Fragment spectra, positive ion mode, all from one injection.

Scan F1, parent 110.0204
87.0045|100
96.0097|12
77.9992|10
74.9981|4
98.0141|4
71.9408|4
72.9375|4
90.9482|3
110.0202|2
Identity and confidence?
Probably not a sample metabolite as such: magnesium adduct ion, MgC2H4N3O+. A better scan would help confirm this. Confidence 0.90. RT 266 s.

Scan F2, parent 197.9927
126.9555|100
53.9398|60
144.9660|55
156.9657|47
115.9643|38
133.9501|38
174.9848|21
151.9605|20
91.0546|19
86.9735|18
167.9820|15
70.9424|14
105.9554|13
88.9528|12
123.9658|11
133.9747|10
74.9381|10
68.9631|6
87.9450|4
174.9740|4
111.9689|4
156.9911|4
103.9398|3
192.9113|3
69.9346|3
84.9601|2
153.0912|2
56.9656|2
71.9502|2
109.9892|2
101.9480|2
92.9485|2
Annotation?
Reads as inorganic or metal-containing ion. Confidence 0.80. RT 266 s.

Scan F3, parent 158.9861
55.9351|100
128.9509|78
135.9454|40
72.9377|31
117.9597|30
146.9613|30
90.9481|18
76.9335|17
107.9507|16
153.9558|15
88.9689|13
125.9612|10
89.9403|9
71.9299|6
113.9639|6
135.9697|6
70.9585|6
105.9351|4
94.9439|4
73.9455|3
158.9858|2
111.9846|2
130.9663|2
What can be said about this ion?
Reads as inorganic or metal-containing ion. Confidence 0.80. RT 266 s.

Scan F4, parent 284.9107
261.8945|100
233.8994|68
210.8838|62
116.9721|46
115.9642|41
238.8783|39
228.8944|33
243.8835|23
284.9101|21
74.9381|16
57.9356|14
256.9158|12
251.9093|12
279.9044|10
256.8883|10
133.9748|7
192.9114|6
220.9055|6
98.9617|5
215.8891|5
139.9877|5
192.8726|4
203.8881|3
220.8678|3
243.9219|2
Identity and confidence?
Reads as inorganic or metal-containing ion. Confidence 0.80. RT 267 s.

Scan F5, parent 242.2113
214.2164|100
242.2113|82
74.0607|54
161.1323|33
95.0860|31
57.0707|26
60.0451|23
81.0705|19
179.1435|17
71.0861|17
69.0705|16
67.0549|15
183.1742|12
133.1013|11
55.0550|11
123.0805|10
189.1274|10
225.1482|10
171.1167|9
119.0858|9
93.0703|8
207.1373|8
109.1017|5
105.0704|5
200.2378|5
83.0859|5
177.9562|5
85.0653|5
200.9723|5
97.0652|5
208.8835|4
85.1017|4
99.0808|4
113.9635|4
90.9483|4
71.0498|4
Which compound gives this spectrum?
Tentative composition C14H28NO2+. Confidence 0.88. RT 267 s.
Annotated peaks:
  55.0550 C4H7+
  57.0707 C4H9+
  60.0451 C2H6NO+
  67.0549 C5H7+
  69.0705 C5H9+
  71.0861 C5H11+
  74.0607 C3H8NO+
  81.0705 C6H9+
  83.0859 C6H11+
  85.0653 C5H9O+
  85.1017 C6H13+
  93.0703 C7H9+
  95.0860 C7H11+
  97.0652 C6H9O+
  99.0808 C6H11O+
  105.0704 C8H9+
  109.1017 C8H13+
  119.0858 C9H11+
  123.0805 C8H11O+
  133.1013 C10H13+
  161.1323 C12H17+ (C2H11NO2 lost)
  179.1435 C12H19O+ (C2H9NO lost)
  183.1742 C12H23O+ (C2H5NO lost)
  214.2164 C13H28NO+ (CO lost)
  242.2113 precursor

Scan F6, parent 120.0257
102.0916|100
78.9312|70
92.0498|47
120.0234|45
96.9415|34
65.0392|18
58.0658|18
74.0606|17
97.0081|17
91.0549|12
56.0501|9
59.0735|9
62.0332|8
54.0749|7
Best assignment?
No confident formula. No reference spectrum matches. RT 268 s.

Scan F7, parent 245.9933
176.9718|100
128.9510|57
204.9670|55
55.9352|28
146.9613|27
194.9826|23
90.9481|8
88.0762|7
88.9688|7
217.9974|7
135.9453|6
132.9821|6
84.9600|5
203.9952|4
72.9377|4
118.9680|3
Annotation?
Reads as inorganic or metal-containing ion. Confidence 0.80. RT 270 s.

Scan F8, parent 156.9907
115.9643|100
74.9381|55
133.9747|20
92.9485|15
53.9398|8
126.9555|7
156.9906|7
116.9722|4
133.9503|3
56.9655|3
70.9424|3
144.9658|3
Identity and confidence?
Reads as inorganic or metal-containing ion. Confidence 0.80. RT 271 s.

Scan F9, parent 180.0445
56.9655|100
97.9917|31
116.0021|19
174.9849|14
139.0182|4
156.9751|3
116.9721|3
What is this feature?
Probably not a sample metabolite as such: calcium adduct ion, CaC6H10N3O+. Confidence 0.59. RT 272 s.

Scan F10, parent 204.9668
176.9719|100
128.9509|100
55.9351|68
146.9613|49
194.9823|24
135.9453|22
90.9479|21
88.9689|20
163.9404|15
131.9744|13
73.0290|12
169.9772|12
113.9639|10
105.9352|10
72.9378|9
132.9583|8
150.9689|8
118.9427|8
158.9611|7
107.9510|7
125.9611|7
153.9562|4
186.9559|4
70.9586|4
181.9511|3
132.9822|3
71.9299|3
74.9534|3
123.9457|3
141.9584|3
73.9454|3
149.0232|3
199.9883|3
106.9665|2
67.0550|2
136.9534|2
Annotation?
Reads as inorganic or metal-containing ion. Confidence 0.80. RT 272 s.

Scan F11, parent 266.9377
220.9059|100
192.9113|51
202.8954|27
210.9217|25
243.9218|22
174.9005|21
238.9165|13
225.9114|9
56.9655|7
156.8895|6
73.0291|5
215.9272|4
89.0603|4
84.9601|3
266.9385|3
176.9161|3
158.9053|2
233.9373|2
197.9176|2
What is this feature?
Reads as inorganic or metal-containing ion. Confidence 0.80. RT 274 s.

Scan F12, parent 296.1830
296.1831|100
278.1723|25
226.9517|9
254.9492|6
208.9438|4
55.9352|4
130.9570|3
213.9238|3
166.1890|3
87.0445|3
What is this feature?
Tentative composition C14H27NNaO4+. RT 274 s.

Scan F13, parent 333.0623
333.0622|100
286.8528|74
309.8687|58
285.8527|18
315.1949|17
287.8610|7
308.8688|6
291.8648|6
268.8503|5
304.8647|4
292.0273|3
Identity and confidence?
Reads as inorganic or metal-containing ion. Confidence 0.80. RT 275 s.

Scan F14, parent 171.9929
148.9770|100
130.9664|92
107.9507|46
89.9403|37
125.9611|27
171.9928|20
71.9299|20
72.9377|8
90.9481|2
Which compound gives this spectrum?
Reads as inorganic or metal-containing ion. Confidence 0.80. RT 275 s.

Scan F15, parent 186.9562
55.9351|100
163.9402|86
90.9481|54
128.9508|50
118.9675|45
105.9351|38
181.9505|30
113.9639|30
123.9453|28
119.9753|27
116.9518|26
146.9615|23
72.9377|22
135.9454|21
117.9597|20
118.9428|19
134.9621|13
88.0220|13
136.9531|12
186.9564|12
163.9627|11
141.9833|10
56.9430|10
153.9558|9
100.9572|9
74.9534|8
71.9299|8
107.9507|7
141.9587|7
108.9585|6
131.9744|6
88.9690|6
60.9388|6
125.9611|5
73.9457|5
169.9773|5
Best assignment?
Reads as inorganic or metal-containing ion. Confidence 0.80. RT 279 s.

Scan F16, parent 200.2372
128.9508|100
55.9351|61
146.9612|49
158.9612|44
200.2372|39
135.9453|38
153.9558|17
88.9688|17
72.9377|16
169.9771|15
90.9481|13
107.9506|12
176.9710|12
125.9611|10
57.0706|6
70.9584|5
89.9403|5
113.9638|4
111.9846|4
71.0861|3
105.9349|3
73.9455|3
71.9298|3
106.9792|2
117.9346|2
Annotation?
Tentative composition C13H30N+. This spectrum alone may not be enough to confirm it. Much of the strong signal is not assigned to this ion. RT 279 s.

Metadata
MS platform: Q Exactive
Method: polar C18, positive mode, Q Exactive
Run type: pooled QC
Project: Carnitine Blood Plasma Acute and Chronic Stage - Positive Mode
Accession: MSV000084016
